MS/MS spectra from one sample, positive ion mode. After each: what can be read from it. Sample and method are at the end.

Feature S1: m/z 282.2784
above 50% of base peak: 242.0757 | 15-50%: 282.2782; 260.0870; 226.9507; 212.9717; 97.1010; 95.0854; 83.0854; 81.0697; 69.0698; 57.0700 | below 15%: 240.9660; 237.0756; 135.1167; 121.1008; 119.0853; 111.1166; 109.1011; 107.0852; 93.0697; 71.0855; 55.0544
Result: The ion is C18H36NO+. RT 240 s.

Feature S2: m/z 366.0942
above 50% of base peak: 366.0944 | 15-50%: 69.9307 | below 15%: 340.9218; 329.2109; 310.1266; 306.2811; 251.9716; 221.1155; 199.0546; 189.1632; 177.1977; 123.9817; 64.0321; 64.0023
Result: Tentative composition C18H17NNaO6+. Another ion of the same compound would help confirm this. RT 244 s.

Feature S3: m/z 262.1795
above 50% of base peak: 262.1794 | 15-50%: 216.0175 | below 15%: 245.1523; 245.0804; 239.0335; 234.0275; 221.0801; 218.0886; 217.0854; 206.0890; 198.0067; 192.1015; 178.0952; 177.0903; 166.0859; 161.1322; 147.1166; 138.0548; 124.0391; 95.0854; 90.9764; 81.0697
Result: The ion is C16H24NO2+. A better scan would help confirm this. RT 257 s.

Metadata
MS platform: Q Exactive
Run type: blank
Method: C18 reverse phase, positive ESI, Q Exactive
Dataset: Chemical and Genetic Fungal Diversity
